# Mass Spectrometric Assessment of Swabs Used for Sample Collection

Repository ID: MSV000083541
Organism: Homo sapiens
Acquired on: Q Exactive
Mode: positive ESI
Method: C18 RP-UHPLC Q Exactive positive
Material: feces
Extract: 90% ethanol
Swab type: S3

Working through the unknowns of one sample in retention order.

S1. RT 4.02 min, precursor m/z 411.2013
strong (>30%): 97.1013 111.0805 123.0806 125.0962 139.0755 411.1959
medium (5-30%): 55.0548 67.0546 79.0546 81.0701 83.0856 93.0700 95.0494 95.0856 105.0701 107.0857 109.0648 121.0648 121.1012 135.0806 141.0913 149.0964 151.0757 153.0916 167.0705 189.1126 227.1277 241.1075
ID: Formula candidates: C21H31O8+ (100% of fragment height). If right, neutral C21H30O8, [M+H]+. If C21H31O8+: main product ions: 241.1075 C12H17O5+, 227.1277 C12H19O4+, 189.1126 C9H17O4+, 167.0705 C9H11O3+, 153.0916 C9H13O2+, 151.0757 C9H11O2+, 149.0964 C10H13O+, 141.0913 C8H13O2+, 139.0755 C8H11O2+, 135.0806 C9H11O+, 123.0806 C8H11O+, 121.0648 C8H9O+, 111.0805 C7H11O+, 109.0648 C7H9O+, 107.0857 C8H11+, 105.0701 C8H9+, 97.1013 C7H13+, 95.0856 C7H11+, 95.0494 C6H7O+, 93.0700 C7H9+, 83.0856 C6H11+, 81.0701 C6H9+, 79.0546 C6H7+, 67.0546 C5H7+, 55.0548 C4H7+.

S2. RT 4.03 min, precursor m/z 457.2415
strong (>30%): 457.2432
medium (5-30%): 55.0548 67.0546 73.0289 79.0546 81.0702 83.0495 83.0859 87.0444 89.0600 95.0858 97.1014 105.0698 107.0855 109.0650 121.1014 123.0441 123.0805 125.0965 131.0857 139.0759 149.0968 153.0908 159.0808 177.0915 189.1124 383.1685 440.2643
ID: Best ion formula, uncertain: C23H37O9+. Confidence 0.56.
Peak assignments: 55.0548 = C4H7+; 67.0546 = C5H7+; 73.0289 = C3H5O2+; 79.0546 = C6H7+; 81.0702 = C6H9+; 83.0495 = C5H7O+; 83.0859 = C6H11+; 87.0444 = C4H7O2+; 89.0600 = C4H9O2+; 95.0858 = C7H11+; 97.1014 = C7H13+; 105.0698 = C8H9+; 107.0855 = C8H11+; 109.0650 = C7H9O+; 123.0441 = C7H7O2+; 123.0805 = C8H11O+; 131.0857 = C10H11+; 139.0759 = C8H11O2+; 149.0968 = C10H13O+; 153.0908 = C9H13O2+; 159.0808 = C11H11O+; 177.0915 = C11H13O2+; 189.1124 = C9H17O4+; 457.2432 = C23H37O9+ (precursor)

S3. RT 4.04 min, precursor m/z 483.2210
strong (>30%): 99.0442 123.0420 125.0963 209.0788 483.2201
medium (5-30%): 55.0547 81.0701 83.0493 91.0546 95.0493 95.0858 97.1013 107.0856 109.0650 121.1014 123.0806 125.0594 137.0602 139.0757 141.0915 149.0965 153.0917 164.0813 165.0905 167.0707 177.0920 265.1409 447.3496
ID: Fragments with one fitting formula: 167.0707 C9H11O3+, 153.0917 C9H13O2+, 149.0965 C10H13O+, 141.0915 C8H13O2+, 139.0757 C8H11O2+, 137.0602 C8H9O2+, 123.0806 C8H11O+, 109.0650 C7H9O+, 107.0856 C8H11+, 99.0442 C5H7O2+, 97.1013 C7H13+, 95.0858 C7H11+, 95.0493 C6H7O+, 91.0546 C7H7+, 83.0493 C5H7O+, 81.0701 C6H9+, 55.0547 C4H7+.

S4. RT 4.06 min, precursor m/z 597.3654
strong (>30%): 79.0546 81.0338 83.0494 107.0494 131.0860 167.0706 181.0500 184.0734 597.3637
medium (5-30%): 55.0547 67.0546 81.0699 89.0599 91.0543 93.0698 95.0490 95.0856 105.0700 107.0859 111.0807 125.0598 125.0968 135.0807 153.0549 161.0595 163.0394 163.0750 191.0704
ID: Fragments with one fitting formula: 167.0706 C9H11O3+, 153.0549 C8H9O3+, 135.0807 C9H11O+, 131.0860 C10H11+, 125.0598 C7H9O2+, 111.0807 C7H11O+, 107.0859 C8H11+, 107.0494 C7H7O+, 105.0700 C8H9+, 95.0856 C7H11+, 95.0490 C6H7O+, 93.0698 C7H9+, 91.0543 C7H7+, 89.0599 C4H9O2+, 83.0494 C5H7O+, 81.0699 C6H9+, 81.0338 C5H5O+, 79.0546 C6H7+, 67.0546 C5H7+, 55.0547 C4H7+.

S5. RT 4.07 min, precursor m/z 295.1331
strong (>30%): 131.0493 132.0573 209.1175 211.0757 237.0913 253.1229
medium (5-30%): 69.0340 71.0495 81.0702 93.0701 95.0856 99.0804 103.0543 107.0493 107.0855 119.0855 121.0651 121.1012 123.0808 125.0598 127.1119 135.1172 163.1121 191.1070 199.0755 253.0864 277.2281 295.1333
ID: Likely formula C19H18O3 ([M+H]+, ion C19H19O3+). Confidence 0.79.
Peak assignments: 69.0340 = C4H5O+; 71.0495 = C4H7O+; 81.0702 = C6H9+; 93.0701 = C7H9+; 95.0856 = C7H11+; 99.0804 = C6H11O+; 103.0543 = C8H7+; 107.0493 = C7H7O+; 107.0855 = C8H11+; 119.0855 = C9H11+; 121.0651 = C8H9O+; 123.0808 = C8H11O+; 125.0598 = C7H9O2+; 131.0493 = C9H7O+; 132.0573 = C9H8O+•; 163.1121 = C11H15O+; 191.1070 = C12H15O2+; 199.0755 = C13H11O2+; 211.0757 = C14H11O2+; 237.0913 = C16H13O2+; 253.0864 = C16H13O3+; 253.1229 = C17H17O2+; 295.1333 = C19H19O3+ (precursor)

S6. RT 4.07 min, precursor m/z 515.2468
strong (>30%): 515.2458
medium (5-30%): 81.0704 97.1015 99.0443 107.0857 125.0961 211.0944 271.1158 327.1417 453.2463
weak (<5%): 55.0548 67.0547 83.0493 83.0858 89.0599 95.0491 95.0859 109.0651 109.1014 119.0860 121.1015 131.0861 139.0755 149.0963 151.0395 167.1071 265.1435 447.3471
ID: Fragments with one fitting formula: 167.1071 C10H15O2+, 149.0963 C10H13O+, 131.0861 C10H11+, 119.0860 C9H11+, 109.1014 C8H13+, 109.0651 C7H9O+, 107.0857 C8H11+, 99.0443 C5H7O2+, 97.1015 C7H13+, 95.0859 C7H11+, 95.0491 C6H7O+, 89.0599 C4H9O2+, 83.0858 C6H11+, 83.0493 C5H7O+, 81.0704 C6H9+, 67.0547 C5H7+, 55.0548 C4H7+.

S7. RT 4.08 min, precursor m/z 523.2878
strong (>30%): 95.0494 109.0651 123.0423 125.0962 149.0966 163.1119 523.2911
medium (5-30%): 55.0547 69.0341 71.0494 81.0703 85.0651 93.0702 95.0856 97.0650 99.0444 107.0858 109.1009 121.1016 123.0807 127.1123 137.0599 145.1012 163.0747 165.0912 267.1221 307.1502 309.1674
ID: Best ion formula, uncertain: C28H43O9+. The call may need more than this one scan. Confidence 0.62.
Peak assignments: 55.0547 = C4H7+; 69.0341 = C4H5O+; 71.0494 = C4H7O+; 81.0703 = C6H9+; 85.0651 = C5H9O+; 93.0702 = C7H9+; 95.0494 = C6H7O+; 95.0856 = C7H11+; 97.0650 = C6H9O+; 99.0444 = C5H7O2+; 107.0858 = C8H11+; 109.0651 = C7H9O+; 109.1009 = C8H13+; 123.0807 = C8H11O+; 127.1123 = C8H15O+; 137.0599 = C8H9O2+; 145.1012 = C11H13+; 149.0966 = C10H13O+; 163.0747 = C10H11O2+; 163.1119 = C11H15O+; 165.0912 = C10H13O2+; 267.1221 = C14H19O5+; 523.2911 = C28H43O9+ (precursor)

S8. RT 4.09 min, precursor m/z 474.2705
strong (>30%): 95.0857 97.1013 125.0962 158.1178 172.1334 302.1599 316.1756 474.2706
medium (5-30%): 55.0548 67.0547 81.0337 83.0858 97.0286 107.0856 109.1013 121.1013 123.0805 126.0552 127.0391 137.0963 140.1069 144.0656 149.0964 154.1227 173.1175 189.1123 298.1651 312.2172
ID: Formula candidates: C23H40NO9+ (100% of fragment height). Precursor loses C6H10O5 to 312.2172. Fragments with one fitting formula: 173.1175 C9H17O3+, 172.1334 C9H18NO2+, 158.1178 C8H16NO2+, 154.1227 C9H16NO+, 149.0964 C10H13O+, 144.0656 C6H10NO3+, 140.1069 C8H14NO+, 137.0963 C9H13O+, 127.0391 C6H7O3+, 126.0552 C6H8NO2+, 123.0805 C8H11O+, 109.1013 C8H13+, 107.0856 C8H11+, 97.1013 C7H13+, 97.0286 C5H5O2+, 95.0857 C7H11+, 83.0858 C6H11+, 81.0337 C5H5O+, 67.0547 C5H7+, 55.0548 C4H7+.

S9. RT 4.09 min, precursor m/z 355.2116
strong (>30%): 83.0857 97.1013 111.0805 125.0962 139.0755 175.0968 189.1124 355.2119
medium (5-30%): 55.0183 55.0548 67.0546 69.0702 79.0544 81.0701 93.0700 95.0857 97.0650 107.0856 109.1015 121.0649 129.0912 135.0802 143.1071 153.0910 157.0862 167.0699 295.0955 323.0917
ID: Best ion formula, uncertain: C19H31O6+. Confidence 0.88.
Peak assignments: 55.0183 = C3H3O+; 55.0548 = C4H7+; 67.0546 = C5H7+; 69.0702 = C5H9+; 79.0544 = C6H7+; 81.0701 = C6H9+; 83.0857 = C6H11+; 93.0700 = C7H9+; 95.0857 = C7H11+; 97.0650 = C6H9O+; 97.1013 = C7H13+; 107.0856 = C8H11+; 109.1015 = C8H13+; 111.0805 = C7H11O+; 121.0649 = C8H9O+; 129.0912 = C7H13O2+; 135.0802 = C9H11O+; 139.0755 = C8H11O2+; 143.1071 = C8H15O2+; 153.0910 = C9H13O2+; 157.0862 = C8H13O3+; 167.0699 = C9H11O3+; 175.0968 = C8H15O4+; 189.1124 = C9H17O4+; 355.2119 = C19H31O6+ (precursor)

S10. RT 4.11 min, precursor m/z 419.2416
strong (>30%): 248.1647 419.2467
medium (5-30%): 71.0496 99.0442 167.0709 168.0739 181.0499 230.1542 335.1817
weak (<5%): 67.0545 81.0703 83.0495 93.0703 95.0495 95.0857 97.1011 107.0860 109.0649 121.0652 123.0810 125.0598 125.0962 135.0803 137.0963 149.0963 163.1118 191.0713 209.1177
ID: Fragments with one fitting formula: 167.0709 C9H11O3+, 163.1118 C11H15O+, 149.0963 C10H13O+, 123.0810 C8H11O+, 109.0649 C7H9O+, 107.0860 C8H11+, 99.0442 C5H7O2+, 95.0857 C7H11+, 95.0495 C6H7O+, 81.0703 C6H9+, 71.0496 C4H7O+, 67.0545 C5H7+.

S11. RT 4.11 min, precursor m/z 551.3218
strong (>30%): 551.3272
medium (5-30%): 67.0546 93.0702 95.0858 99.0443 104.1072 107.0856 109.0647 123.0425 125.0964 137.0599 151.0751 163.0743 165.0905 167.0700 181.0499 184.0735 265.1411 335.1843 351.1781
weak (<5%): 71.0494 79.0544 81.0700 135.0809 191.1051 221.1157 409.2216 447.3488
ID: Formula candidates: C31H43N4O5+ (94% of fragment height). Fragments with one fitting formula: 135.0809 C9H11O+, 109.0647 C7H9O+, 107.0856 C8H11+, 104.1072 C5H14NO+, 99.0443 C5H7O2+, 95.0858 C7H11+, 93.0702 C7H9+, 81.0700 C6H9+, 79.0544 C6H7+, 71.0494 C4H7O+, 67.0546 C5H7+.

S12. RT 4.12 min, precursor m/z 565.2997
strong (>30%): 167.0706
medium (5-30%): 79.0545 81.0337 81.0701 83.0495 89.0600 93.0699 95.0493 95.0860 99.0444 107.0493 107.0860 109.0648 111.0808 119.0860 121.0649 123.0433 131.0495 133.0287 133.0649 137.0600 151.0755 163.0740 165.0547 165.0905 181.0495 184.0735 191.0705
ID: Best ion formula, uncertain: C30H45O10+. This scan alone may not settle the call. Confidence 0.76.
Peak assignments: 79.0545 = C6H7+; 81.0337 = C5H5O+; 81.0701 = C6H9+; 83.0495 = C5H7O+; 89.0600 = C4H9O2+; 93.0699 = C7H9+; 95.0493 = C6H7O+; 95.0860 = C7H11+; 99.0444 = C5H7O2+; 107.0493 = C7H7O+; 107.0860 = C8H11+; 109.0648 = C7H9O+; 111.0808 = C7H11O+; 119.0860 = C9H11+; 121.0649 = C8H9O+; 123.0433 = C7H7O2+; 131.0495 = C9H7O+; 133.0287 = C8H5O2+; 133.0649 = C9H9O+; 137.0600 = C8H9O2+; 151.0755 = C9H11O2+; 165.0547 = C9H9O3+; 165.0905 = C10H13O2+; 167.0706 = C9H11O3+; 181.0495 = C9H9O4+; 184.0735 = C9H12O4+•; 191.0705 = C11H11O3+

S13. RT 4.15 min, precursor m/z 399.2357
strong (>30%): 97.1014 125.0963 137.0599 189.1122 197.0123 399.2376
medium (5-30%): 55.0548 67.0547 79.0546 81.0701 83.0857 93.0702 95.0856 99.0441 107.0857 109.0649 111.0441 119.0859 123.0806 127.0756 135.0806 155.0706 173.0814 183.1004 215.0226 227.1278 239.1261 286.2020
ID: Best ion formula, uncertain: C19H36NaO7+. Confidence 0.63.
Peak assignments: 55.0548 = C4H7+; 67.0547 = C5H7+; 79.0546 = C6H7+; 81.0701 = C6H9+; 83.0857 = C6H11+; 93.0702 = C7H9+; 95.0856 = C7H11+; 97.1014 = C7H13+; 99.0441 = C5H7O2+; 107.0857 = C8H11+; 109.0649 = C7H9O+; 111.0441 = C6H7O2+; 119.0859 = C9H11+; 123.0806 = C8H11O+; 127.0756 = C7H11O2+; 135.0806 = C9H11O+; 137.0599 = C8H9O2+; 155.0706 = C8H11O3+; 173.0814 = C8H13O4+; 189.1122 = C9H17O4+; 227.1278 = C12H19O4+; 239.1261 = C11H20NaO4+; 399.2376 = C19H36NaO7+ (precursor)

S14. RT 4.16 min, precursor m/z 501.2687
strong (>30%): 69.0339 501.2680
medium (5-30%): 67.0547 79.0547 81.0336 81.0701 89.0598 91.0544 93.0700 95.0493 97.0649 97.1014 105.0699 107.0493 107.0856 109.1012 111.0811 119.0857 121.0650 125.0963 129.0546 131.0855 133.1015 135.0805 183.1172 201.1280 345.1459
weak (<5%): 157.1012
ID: Formula candidates: C25H41O10+ (95% of fragment height). If C25H41O10+: peaks explained: 201.1280 C14H17O+, 183.1172 C14H15+, 157.1012 C12H13+, 135.0805 C9H11O+, 133.1015 C10H13+, 131.0855 C10H11+, 129.0546 C6H9O3+, 121.0650 C8H9O+, 119.0857 C9H11+, 111.0811 C7H11O+, 109.1012 C8H13+, 107.0856 C8H11+, 107.0493 C7H7O+, 105.0699 C8H9+, 97.1014 C7H13+, 97.0649 C6H9O+, 95.0493 C6H7O+, 93.0700 C7H9+, 91.0544 C7H7+, 89.0598 C4H9O2+, 81.0701 C6H9+, 81.0336 C5H5O+, 79.0547 C6H7+, 69.0339 C4H5O+, 67.0547 C5H7+.

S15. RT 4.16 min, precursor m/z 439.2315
strong (>30%): 81.0702 83.0859 95.0493 95.0856 99.0441 107.0859 119.0861 121.1012 125.0966 131.0859 133.1014 149.0964 159.0810 177.0913 251.1279
medium (5-30%): 55.0547 69.0339 71.0496 79.0545 91.0546 93.0700 97.0650 97.1014 105.0701 111.0805 123.0805 189.1124 227.1273
ID: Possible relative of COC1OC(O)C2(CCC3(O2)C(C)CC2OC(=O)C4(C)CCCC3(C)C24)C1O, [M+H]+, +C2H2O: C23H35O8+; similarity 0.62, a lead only. Formula candidates: C23H35O8+ (100% of fragment height). Fragments with one fitting formula: 149.0964 C10H13O+, 133.1014 C10H13+, 131.0859 C10H11+, 123.0805 C8H11O+, 119.0861 C9H11+, 111.0805 C7H11O+, 107.0859 C8H11+, 105.0701 C8H9+, 99.0441 C5H7O2+, 97.1014 C7H13+, 97.0650 C6H9O+, 95.0856 C7H11+, 95.0493 C6H7O+, 93.0700 C7H9+, 91.0546 C7H7+, 83.0859 C6H11+, 81.0702 C6H9+, 79.0545 C6H7+, 71.0496 C4H7O+, 69.0339 C4H5O+, 55.0547 C4H7+.

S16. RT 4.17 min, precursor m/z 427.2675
strong (>30%): 59.0497 427.2696
medium (5-30%): 55.0548 60.0529 81.0704 83.0495 93.0700 95.0493 95.0856 97.1011 107.0855 109.1012 117.0911 123.0441 123.0805 125.0961 137.0966
weak (<5%): 67.0547 69.0703 83.0860 99.0444 105.0702 109.0651 119.0857 121.1017 133.1015 135.0809 183.1024
ID: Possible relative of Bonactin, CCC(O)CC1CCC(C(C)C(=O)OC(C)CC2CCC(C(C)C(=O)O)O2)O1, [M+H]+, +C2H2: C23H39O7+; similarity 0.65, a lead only. Formula candidates: C23H39O7+ (95% of fragment height). Fragments with one fitting formula: 137.0966 C9H13O+, 135.0809 C9H11O+, 133.1015 C10H13+, 123.0805 C8H11O+, 123.0441 C7H7O2+, 119.0857 C9H11+, 117.0911 C6H13O2+, 109.1012 C8H13+, 109.0651 C7H9O+, 107.0855 C8H11+, 105.0702 C8H9+, 99.0444 C5H7O2+, 97.1011 C7H13+, 95.0856 C7H11+, 95.0493 C6H7O+, 93.0700 C7H9+, 83.0860 C6H11+, 83.0495 C5H7O+, 81.0704 C6H9+, 69.0703 C5H9+, 67.0547 C5H7+, 59.0497 C3H7O+, 55.0548 C4H7+.

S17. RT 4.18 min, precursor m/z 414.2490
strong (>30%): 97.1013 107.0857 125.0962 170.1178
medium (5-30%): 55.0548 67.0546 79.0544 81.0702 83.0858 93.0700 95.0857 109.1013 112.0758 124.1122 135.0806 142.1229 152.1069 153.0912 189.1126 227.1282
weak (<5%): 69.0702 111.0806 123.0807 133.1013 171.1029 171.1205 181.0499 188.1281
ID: Best ion formula, uncertain: C21H36NO7+. Another ion of the same compound would help confirm this. Confidence 0.88.
Peak assignments: 55.0548 = C4H7+; 67.0546 = C5H7+; 79.0544 = C6H7+; 81.0702 = C6H9+; 83.0858 = C6H11+; 93.0700 = C7H9+; 95.0857 = C7H11+; 97.1013 = C7H13+; 107.0857 = C8H11+; 109.1013 = C8H13+; 111.0806 = C7H11O+; 112.0758 = C6H10NO+; 123.0807 = C8H11O+; 124.1122 = C8H14N+; 135.0806 = C9H11O+; 142.1229 = C8H16NO+; 152.1069 = C9H14NO+; 153.0912 = C9H13O2+; 170.1178 = C9H16NO2+; 181.0499 = C9H9O4+; 188.1281 = C9H18NO3+; 189.1126 = C9H17O4+; 227.1282 = C12H19O4+

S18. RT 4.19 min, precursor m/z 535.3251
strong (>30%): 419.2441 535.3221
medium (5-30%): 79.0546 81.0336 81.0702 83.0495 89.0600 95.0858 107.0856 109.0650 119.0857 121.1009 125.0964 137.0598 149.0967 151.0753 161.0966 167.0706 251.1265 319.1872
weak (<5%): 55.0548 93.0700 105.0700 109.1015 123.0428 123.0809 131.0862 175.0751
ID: Fragments with one fitting formula: 167.0706 C9H11O3+, 149.0967 C10H13O+, 131.0862 C10H11+, 123.0809 C8H11O+, 119.0857 C9H11+, 109.1015 C8H13+, 109.0650 C7H9O+, 107.0856 C8H11+, 105.0700 C8H9+, 95.0858 C7H11+, 93.0700 C7H9+, 89.0600 C4H9O2+, 83.0495 C5H7O+, 81.0702 C6H9+, 81.0336 C5H5O+, 79.0546 C6H7+, 55.0548 C4H7+.

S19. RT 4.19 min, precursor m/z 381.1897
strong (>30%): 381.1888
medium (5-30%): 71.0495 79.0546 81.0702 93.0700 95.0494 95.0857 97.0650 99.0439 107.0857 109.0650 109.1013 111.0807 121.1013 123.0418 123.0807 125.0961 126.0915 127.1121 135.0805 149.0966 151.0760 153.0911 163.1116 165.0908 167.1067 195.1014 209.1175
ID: Fragments with one fitting formula: 163.1116 C11H15O+, 151.0760 C9H11O2+, 149.0966 C10H13O+, 135.0805 C9H11O+, 127.1121 C8H15O+, 126.0915 C7H12NO+, 123.0807 C8H11O+, 111.0807 C7H11O+, 109.1013 C8H13+, 109.0650 C7H9O+, 107.0857 C8H11+, 99.0439 C5H7O2+, 97.0650 C6H9O+, 95.0857 C7H11+, 95.0494 C6H7O+, 93.0700 C7H9+, 81.0702 C6H9+, 79.0546 C6H7+, 71.0495 C4H7O+.
